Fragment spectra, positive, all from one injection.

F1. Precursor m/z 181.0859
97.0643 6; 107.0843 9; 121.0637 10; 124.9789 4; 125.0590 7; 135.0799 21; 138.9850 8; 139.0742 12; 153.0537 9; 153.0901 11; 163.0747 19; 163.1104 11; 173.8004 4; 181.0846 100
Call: C10H13O3+; most likely C10H12O3 as [M+H]+. No structure assigned. Estimated probability 0.82. Elutes at 939 s.
Annotated peaks: 181.0846: precursor | 163.0747: C10H11O2+ (H2O lost) | 153.0901: C9H13O2+ (CO lost) | 153.0537: C8H9O3+ (C2H4 lost) | 139.0742: C8H11O2+ (C2H2O lost) | 135.0799: C9H11O+ (CH2O2 lost) | 125.0590: C7H9O2+ (C3H4O lost) | 121.0637: C8H9O+ (C2H4O2 lost) | 107.0843: C8H11+ (C2H2O3 lost) | 97.0643: C6H9O+ (C4H4O2 lost)

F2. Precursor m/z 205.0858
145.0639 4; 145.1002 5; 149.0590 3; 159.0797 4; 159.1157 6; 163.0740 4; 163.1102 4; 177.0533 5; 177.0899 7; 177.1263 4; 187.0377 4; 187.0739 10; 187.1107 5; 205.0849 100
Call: Ion formula probably C12H13O3+. Estimated probability 0.82. Elutes at 914 s.
Annotated peaks: 205.0849: precursor | 187.0739: C12H11O2+ (H2O lost) | 177.0899: C11H13O2+ (CO lost) | 177.0533: C10H9O3+ (C2H4 lost) | 163.0740: C10H11O2+ (C2H2O lost) | 159.0797: C11H11O+ (CH2O2 lost) | 149.0590: C9H9O2+ (C3H4O lost) | 145.0639: C10H9O+ (C2H4O2 lost)

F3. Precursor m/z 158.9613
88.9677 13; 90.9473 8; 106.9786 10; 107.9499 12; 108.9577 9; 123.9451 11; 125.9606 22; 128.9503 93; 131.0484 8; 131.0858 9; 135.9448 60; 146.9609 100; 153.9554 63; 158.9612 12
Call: Reads as inorganic or metal-containing ion. Estimated probability 0.80. Elutes at 946 s.

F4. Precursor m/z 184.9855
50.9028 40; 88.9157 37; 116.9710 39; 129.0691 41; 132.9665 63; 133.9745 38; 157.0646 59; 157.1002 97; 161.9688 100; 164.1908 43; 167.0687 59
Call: Reads as inorganic or metal-containing ion. A better scan would help confirm this. Estimated probability 0.78. Elutes at 938 s.

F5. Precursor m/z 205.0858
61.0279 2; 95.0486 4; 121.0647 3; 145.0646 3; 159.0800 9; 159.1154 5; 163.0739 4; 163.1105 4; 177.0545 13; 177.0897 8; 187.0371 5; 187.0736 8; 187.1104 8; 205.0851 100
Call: Ion formula probably C12H13O3+. A better scan would help confirm this. Estimated probability 0.84. Elutes at 924 s.
Annotated peaks: 205.0851: precursor | 177.0897: C11H13O2+ (CO lost) | 177.0545: C10H9O3+ (C2H4 lost) | 163.0739: C10H11O2+ (C2H2O lost) | 159.0800: C11H11O+ (CH2O2 lost) | 145.0646: C10H9O+ (C2H4O2 lost) | 121.0647: C8H9O+ (C4H4O2 lost) | 95.0486: C6H7O+ | 61.0279: C2H5O2+

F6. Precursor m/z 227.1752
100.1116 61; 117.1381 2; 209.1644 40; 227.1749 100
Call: Tentatively 1,8-diazacyclotetradecane-2,7-dione, O=C1CCCCC(=O)NCCCCCCN1 (C12H22N2O2, [M+H]+). Estimated probability 0.65. Elutes at 945 s.
Chance of each structure for C12H22N2O2 [M+H]+: 0.65 1,8-diazacyclotetradecane-2,7-dione, O=C1CCCCC(=O)NCCCCCCN1 | 0.35 other
Annotated peaks: 227.1749: precursor | 209.1644: C12H21N2O+ (H2O lost) | 100.1116: C6H14N+

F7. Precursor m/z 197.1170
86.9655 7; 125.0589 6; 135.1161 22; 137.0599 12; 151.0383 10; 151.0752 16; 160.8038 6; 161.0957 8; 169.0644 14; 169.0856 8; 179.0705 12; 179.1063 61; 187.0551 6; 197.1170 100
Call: C11H17O3+; most likely C11H16O3 as [M+H]+. No structure assigned. Estimated probability 0.90. Elutes at 936 s.
Chance of each structure for C11H16O3 [M+H]+: 0.43 Loliolide, CC1(C)CC(O)CC2(C)OC(=O)C=C12 | 0.57 other
Annotated peaks: 197.1170: precursor | 179.1063: C11H15O2+ (H2O lost) | 169.0856: C9H13O3+ (C2H4 lost) | 161.0957: C11H13O+ (2 H2O lost) | 151.0752: C9H11O2+ (C2H6O lost) | 137.0599: C8H9O2+ (C3H8O lost) | 135.1161: C10H15+ (CH2O3 lost) | 125.0589: C7H9O2+ (C4H8O lost)

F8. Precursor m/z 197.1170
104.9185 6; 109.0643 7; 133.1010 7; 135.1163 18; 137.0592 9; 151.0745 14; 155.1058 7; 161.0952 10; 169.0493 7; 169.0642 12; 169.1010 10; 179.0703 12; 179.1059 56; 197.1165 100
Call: [M+H]+ of C11H16O3; probably Loliolide, CC1(C)CC(O)CC2(C)OC(=O)C=C12 or a near isomer. Estimated probability 0.78. Elutes at 949 s.
Chance of each structure for C11H16O3 [M+H]+: 0.42 Loliolide, CC1(C)CC(O)CC2(C)OC(=O)C=C12 | 0.58 other
Annotated peaks: 197.1165: precursor | 179.1059: C11H15O2+ (H2O lost) | 161.0952: C11H13O+ (2 H2O lost) | 155.1058: C9H15O2+ (C2H2O lost) | 151.0745: C9H11O2+ (C2H6O lost) | 137.0592: C8H9O2+ (C3H8O lost) | 135.1163: C10H15+ (CH2O3 lost) | 133.1010: C10H13+ (CH2O2 + H2O lost) | 109.0643: C7H9O+ (C4H8O2 lost)

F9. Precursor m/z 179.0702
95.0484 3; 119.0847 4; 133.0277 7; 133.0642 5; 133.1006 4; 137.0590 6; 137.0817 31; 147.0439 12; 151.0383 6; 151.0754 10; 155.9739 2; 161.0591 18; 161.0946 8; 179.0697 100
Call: The ion is C10H11O3+. Estimated probability 0.94. Elutes at 925 s.
Chance of each structure for C10H10O3 [M+H]+: 0.13 Coniferyl aldehyde, COc1cc(C=CC=O)ccc1O | 0.03 4-methyl-2H-chromene-7,8-diol, CC1=CCOc2c1ccc(O)c2O | 0.84 other
Annotated peaks: 179.0697: precursor | 161.0591: C10H9O2+ (H2O lost) | 151.0754: C9H11O2+ (CO lost) | 151.0383: C8H7O3+ (C2H4 lost) | 147.0439: C9H7O2+ (CH4O lost) | 137.0590: C8H9O2+ (C2H2O lost) | 133.0642: C9H9O+ (CH2O2 lost) | 133.0277: C8H5O2+ (C2H6O lost) | 95.0484: C6H7O+ (C4H4O2 lost)

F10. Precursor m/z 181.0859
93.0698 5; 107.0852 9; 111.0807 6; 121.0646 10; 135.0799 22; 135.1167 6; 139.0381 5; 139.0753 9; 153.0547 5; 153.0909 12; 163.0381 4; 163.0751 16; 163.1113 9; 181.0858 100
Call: C10H13O3+; most likely C10H12O3 as [M+H]+. No structure assigned. Estimated probability 0.82. Elutes at 916 s.
Annotated peaks: 181.0858: precursor | 163.0751: C10H11O2+ (H2O lost) | 153.0909: C9H13O2+ (CO lost) | 153.0547: C8H9O3+ (C2H4 lost) | 139.0753: C8H11O2+ (C2H2O lost) | 139.0381: C7H7O3+ (C3H6 lost) | 135.0799: C9H11O+ (CH2O2 lost) | 121.0646: C8H9O+ (C2H4O2 lost) | 111.0807: C7H11O+ (C3H2O2 lost) | 107.0852: C8H11+ (C2H2O3 lost) | 93.0698: C7H9+ (C3H4O3 lost)

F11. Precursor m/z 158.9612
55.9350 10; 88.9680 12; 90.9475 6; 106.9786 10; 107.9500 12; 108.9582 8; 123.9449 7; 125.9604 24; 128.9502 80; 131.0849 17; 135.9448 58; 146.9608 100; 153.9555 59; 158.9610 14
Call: Reads as inorganic or metal-containing ion. Estimated probability 0.80. Elutes at 908 s.

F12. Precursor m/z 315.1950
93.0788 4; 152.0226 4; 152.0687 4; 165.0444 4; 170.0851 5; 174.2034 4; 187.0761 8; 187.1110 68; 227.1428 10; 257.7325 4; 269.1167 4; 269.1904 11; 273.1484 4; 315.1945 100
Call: Tentatively CC(C)c1ccc2c(c1)C(=O)CC1C(C)(C(=O)O)CCCC21C (C20H26O3, [M+H]+). Likely class: Prenol lipids. A better scan would help confirm this. Estimated probability 0.64. Elutes at 936 s.
Chance of each structure for C20H26O3 [M+H]+: 0.64 CC(C)c1ccc2c(c1)C(=O)CC1C(C)(C(=O)O)CCCC21C | 0.05 CC(C)c1ccc2c(c1)CC(=O)C1C(C)(C(=O)O)CCCC21C | 0.03 CC(C)c1ccc2c(c1)C(=O)CC1C(C)(OC=O)CCCC21C | 0.03 CC(C)c1ccc2c(c1)C(=O)CC1(C)C(C(=O)O)CCCC21C | 0.25 other
Annotated peaks: 315.1945: precursor | 273.1484: C17H21O3+ (C3H6 lost) | 227.1428: C16H19O+ (C4H8O2 lost) | 187.1110: C13H15O+

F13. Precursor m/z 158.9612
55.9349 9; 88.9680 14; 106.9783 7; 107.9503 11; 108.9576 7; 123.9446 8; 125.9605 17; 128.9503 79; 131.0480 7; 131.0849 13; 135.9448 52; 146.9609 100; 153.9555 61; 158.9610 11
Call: Reads as inorganic or metal-containing ion. Estimated probability 0.80. Elutes at 928 s.

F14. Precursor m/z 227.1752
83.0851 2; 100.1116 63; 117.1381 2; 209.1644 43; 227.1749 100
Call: Tentatively 1,8-diazacyclotetradecane-2,7-dione, O=C1CCCCC(=O)NCCCCCCN1 (C12H22N2O2, [M+H]+). Estimated probability 0.64. Elutes at 907 s.
Chance of each structure for C12H22N2O2 [M+H]+: 0.64 1,8-diazacyclotetradecane-2,7-dione, O=C1CCCCC(=O)NCCCCCCN1 | 0.36 other
Annotated peaks: 227.1749: precursor | 209.1644: C12H21N2O+ (H2O lost) | 100.1116: C6H14N+

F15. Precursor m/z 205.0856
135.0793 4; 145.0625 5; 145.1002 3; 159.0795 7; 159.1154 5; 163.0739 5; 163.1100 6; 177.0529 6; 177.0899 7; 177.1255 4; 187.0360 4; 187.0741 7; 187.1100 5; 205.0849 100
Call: The ion is C12H13O3+. A better scan would help confirm this. Elutes at 913 s.

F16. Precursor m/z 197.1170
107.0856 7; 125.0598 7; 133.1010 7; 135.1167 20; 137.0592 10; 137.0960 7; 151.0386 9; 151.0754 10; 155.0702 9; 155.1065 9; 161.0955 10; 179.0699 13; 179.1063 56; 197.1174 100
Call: [M+H]+ of C11H16O3; a weak lead is Loliolide, CC1(C)CC(O)CC2(C)OC(=O)C=C12 or something close to it. Estimated probability 0.54. Elutes at 896 s.
Chance of each structure for C11H16O3 [M+H]+: 0.25 Loliolide, CC1(C)CC(O)CC2(C)OC(=O)C=C12 | 0.75 other
Annotated peaks: 197.1174: precursor | 179.1063: C11H15O2+ (H2O lost) | 161.0955: C11H13O+ (2 H2O lost) | 155.1065: C9H15O2+ (C2H2O lost) | 155.0702: C8H11O3+ (C3H6 lost) | 151.0754: C9H11O2+ (C2H6O lost) | 137.0960: C9H13O+ (C2H4O2 lost) | 137.0592: C8H9O2+ (C3H8O lost) | 135.1167: C10H15+ (CH2O3 lost) | 133.1010: C10H13+ (CH2O2 + H2O lost) | 125.0598: C7H9O2+ (C4H8O lost) | 107.0856: C8H11+ (C3H6O3 lost)

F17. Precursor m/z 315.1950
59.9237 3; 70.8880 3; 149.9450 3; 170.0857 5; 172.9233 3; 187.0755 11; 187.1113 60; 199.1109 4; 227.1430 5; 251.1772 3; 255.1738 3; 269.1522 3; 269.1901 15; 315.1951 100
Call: Tentatively CC(C)c1ccc2c(c1)C(=O)CC1C(C)(C(=O)O)CCCC21C (C20H26O3, [M+H]+). Estimated probability 0.57. Elutes at 953 s.
Chance of each structure for C20H26O3 [M+H]+: 0.57 CC(C)c1ccc2c(c1)C(=O)CC1C(C)(C(=O)O)CCCC21C | 0.09 CC(C)c1ccc2c(c1)C(=O)CC1C(C)(OC=O)CCCC21C | 0.05 CC(C)c1cc2c(cc1O)C1(C)CCCC3(C)C(=O)OC(C2)C31 | 0.04 CC(C)c1ccc2c(c1)C(=O)CC1(C)C(C(=O)O)CCCC21C | 0.25 other
Annotated peaks: 315.1951: precursor | 269.1522: C18H21O2+ (C2H6O lost) | 255.1738: C18H23O+ (C2H4O2 lost) | 227.1430: C16H19O+ (C4H8O2 lost) | 199.1109: C14H15O+ | 187.1113: C13H15O+ | 187.0755: C12H11O2+

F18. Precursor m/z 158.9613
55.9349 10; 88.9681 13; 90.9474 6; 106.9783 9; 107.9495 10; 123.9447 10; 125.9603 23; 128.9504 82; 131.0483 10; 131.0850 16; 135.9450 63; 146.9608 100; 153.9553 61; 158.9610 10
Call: Reads as inorganic or metal-containing ion. Estimated probability 0.80. Elutes at 910 s.

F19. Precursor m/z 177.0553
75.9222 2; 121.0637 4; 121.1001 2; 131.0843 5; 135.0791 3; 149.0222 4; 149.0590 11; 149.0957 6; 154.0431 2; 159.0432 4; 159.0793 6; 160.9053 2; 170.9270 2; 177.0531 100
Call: Formula: undetermined. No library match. Elutes at 945 s.

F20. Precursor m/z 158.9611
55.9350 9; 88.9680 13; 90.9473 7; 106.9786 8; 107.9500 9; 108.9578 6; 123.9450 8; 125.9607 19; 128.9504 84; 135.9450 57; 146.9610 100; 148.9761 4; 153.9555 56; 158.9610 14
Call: Reads as inorganic or metal-containing ion. Estimated probability 0.80. Elutes at 889 s.

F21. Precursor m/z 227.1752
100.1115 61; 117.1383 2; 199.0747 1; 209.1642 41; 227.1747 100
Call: Tentatively 1,8-diazacyclotetradecane-2,7-dione, O=C1CCCCC(=O)NCCCCCCN1 (C12H22N2O2, [M+H]+). Estimated probability 0.64. Elutes at 909 s.
Chance of each structure for C12H22N2O2 [M+H]+: 0.64 1,8-diazacyclotetradecane-2,7-dione, O=C1CCCCC(=O)NCCCCCCN1 | 0.36 other
Annotated peaks: 227.1747: precursor | 209.1642: C12H21N2O+ (H2O lost) | 100.1115: C6H14N+

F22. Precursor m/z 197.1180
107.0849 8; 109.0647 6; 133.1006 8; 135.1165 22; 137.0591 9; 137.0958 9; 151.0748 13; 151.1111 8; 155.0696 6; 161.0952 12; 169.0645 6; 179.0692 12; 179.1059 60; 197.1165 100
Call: Losses from the precursor: C2H4O2 to 137.0958. By mass alone: 155.0696 C8H11O3+, 151.1111 C10H15O+, 137.0958 C9H13O+, 135.1165 C10H15+, 133.1006 C10H13+, 109.0647 C7H9O+, 107.0849 C8H11+. Formula: undetermined. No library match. Elutes at 908 s.

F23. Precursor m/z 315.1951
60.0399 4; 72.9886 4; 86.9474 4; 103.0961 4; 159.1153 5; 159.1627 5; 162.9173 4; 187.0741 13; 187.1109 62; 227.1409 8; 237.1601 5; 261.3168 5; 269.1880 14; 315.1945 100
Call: Tentatively CC(C)c1ccc2c(c1)C(=O)CC1C(C)(C(=O)O)CCCC21C (C20H26O3, [M+H]+). A better scan would help confirm this. Estimated probability 0.57. Elutes at 934 s.
Chance of each structure for C20H26O3 [M+H]+: 0.57 CC(C)c1ccc2c(c1)C(=O)CC1C(C)(C(=O)O)CCCC21C | 0.04 CC(C)c1ccc2c(c1)CC(=O)C1C(C)(C(=O)O)CCCC21C | 0.03 CC(C)c1ccc2c(c1)C(=O)CC1C(C)(OC=O)CCCC21C | 0.36 other
Annotated peaks: 315.1945: precursor | 269.1880: C19H25O+ (CH2O2 lost) | 187.1109: C13H15O+ | 187.0741: C12H11O2+ | 159.1153: C12H15+

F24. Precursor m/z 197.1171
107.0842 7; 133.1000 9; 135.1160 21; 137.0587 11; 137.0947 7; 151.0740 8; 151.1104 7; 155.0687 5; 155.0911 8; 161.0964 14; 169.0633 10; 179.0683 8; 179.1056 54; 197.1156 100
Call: C11H17O3+; most likely C11H16O3 as [M+H]+. No structure assigned. A better scan would help confirm this. Estimated probability 0.83. Elutes at 910 s.
Chance of each structure for C11H16O3 [M+H]+: 0.44 Loliolide, CC1(C)CC(O)CC2(C)OC(=O)C=C12 | 0.56 other
Annotated peaks: 197.1156: precursor | 179.1056: C11H15O2+ (H2O lost) | 161.0964: C11H13O+ (2 H2O lost) | 155.0687: C8H11O3+ (C3H6 lost) | 151.1104: C10H15O+ (CH2O2 lost) | 151.0740: C9H11O2+ (C2H6O lost) | 137.0947: C9H13O+ (C2H4O2 lost) | 137.0587: C8H9O2+ (C3H8O lost) | 135.1160: C10H15+ (CH2O3 lost) | 133.1000: C10H13+ (CH2O2 + H2O lost) | 107.0842: C8H11+ (C3H6O3 lost)

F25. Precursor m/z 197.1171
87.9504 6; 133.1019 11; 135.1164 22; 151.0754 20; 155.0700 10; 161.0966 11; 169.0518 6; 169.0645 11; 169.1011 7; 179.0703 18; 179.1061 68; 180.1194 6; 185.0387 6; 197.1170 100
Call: Tentatively Loliolide, CC1(C)CC(O)CC2(C)OC(=O)C=C12 (C11H16O3, [M+H]+). A better scan would help confirm this. Estimated probability 0.63. Elutes at 923 s.
Chance of each structure for C11H16O3 [M+H]+: 0.63 Loliolide, CC1(C)CC(O)CC2(C)OC(=O)C=C12 | 0.37 other
Annotated peaks: 197.1170: precursor | 179.1061: C11H15O2+ (H2O lost) | 155.0700: C8H11O3+ (C3H6 lost) | 151.0754: C9H11O2+ (C2H6O lost) | 135.1164: C10H15+ (CH2O3 lost)

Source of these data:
Source given for the study: environmental samples
Mass spectrometer: LTQ Orbitrap Elite
Material: sea spray aerosol on filter
Title: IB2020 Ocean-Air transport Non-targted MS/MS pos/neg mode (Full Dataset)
